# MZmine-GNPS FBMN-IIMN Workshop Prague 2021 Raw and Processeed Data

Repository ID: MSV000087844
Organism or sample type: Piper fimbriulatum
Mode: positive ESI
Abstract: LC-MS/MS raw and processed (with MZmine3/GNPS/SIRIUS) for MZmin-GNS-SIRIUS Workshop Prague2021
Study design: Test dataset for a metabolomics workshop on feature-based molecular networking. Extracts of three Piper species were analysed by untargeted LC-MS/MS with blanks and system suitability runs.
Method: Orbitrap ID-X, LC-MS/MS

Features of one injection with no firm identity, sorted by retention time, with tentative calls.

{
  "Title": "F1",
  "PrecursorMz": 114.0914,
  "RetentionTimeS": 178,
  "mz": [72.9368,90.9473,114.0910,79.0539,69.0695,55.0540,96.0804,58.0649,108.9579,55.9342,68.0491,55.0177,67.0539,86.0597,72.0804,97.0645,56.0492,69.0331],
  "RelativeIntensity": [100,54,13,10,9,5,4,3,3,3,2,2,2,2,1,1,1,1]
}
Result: Tentative composition C6H12NO+. Some main peaks are unassigned, so the spectrum may be mixed.

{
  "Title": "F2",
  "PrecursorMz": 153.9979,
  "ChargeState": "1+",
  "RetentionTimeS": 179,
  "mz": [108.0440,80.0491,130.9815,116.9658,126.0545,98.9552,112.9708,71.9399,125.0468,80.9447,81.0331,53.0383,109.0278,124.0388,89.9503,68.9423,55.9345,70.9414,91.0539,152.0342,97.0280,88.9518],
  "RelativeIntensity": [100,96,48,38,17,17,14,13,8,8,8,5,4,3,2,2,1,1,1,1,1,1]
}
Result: Likely inorganic or metal-containing ion. (p = 0.80)

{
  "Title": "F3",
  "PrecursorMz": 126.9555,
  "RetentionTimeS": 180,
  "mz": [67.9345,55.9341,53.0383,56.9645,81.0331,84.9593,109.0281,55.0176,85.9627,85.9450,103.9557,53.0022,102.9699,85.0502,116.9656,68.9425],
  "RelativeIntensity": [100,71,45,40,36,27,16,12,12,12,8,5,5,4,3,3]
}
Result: Likely inorganic or metal-containing ion. (p = 0.80)

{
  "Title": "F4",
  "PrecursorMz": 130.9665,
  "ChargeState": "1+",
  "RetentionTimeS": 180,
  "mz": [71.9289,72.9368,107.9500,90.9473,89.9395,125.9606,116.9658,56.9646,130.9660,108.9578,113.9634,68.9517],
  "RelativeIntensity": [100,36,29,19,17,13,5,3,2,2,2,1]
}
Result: Likely inorganic or metal-containing ion. (p = 0.80)

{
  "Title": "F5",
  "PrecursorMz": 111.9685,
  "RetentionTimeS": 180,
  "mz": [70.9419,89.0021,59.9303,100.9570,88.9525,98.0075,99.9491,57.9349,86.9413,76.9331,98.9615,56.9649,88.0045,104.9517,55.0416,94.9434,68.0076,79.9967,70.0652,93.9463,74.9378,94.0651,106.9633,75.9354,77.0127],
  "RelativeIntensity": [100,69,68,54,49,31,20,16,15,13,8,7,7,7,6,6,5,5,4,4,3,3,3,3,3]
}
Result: Likely inorganic or metal-containing ion. (p = 0.80)

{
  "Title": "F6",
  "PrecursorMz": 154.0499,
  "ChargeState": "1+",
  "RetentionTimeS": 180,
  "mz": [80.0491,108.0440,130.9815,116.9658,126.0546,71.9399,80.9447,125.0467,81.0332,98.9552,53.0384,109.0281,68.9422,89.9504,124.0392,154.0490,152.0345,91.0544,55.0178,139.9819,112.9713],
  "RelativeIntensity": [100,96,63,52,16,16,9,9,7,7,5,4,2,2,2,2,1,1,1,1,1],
  "annotation": ["C5H6N+ loss of C2H2O3","C6H6NO+ loss of CH2O2","","","C6H8NO2+ loss of CO","","","","C5H5O+ loss of C2H3NO2","","C4H5+","C6H5O2+ loss of CH3NO","","","","C7H8NO3+ precursor","","","","",""]
}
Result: C7H8NO3+; most likely C7H7NO3 as [M+H]+. No structure assigned. (p = 0.89).
Chance of each structure for C7H7NO3 [M+H]+: 18% N-(3,4-dihydroxyphenyl)formamide, O=CNc1ccc(O)c(O)c1; 3% N-(2,3-dihydroxyphenyl)formamide, O=CNc1cccc(O)c1O; 79% none of these

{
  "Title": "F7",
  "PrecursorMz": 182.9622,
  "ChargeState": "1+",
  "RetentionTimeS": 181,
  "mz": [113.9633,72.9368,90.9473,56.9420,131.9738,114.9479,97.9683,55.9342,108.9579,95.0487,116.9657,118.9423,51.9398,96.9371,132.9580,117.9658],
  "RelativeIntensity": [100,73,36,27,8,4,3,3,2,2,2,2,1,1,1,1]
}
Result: Likely inorganic or metal-containing ion. (p = 0.80)

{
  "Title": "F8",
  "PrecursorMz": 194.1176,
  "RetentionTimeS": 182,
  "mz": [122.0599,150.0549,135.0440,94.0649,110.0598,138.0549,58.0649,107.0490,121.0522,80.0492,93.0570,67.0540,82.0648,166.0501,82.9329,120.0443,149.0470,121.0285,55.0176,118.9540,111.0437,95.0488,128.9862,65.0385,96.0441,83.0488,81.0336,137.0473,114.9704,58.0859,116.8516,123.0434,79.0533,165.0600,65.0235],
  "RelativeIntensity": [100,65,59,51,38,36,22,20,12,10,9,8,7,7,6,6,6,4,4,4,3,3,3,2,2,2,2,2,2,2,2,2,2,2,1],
  "annotation": ["C7H8NO+ loss of C4H8O","C8H8NO2+ loss of C3H8","C8H7O2+ loss of C3H9N","C6H8N+","C6H8NO+ loss of C5H8O","C7H8NO2+ loss of C4H8","C3H8N+","C7H7O+ loss of C4H9NO","C7H7NO+•","C5H6N+","","C5H7+","C5H8N+","","","C7H6NO+ loss of C4H10O","","","","","","","","","","","","","","","","","","",""]
}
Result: C11H16NO2+; most likely C11H15NO2 as [M+H]+. No structure assigned. (p = 0.74)
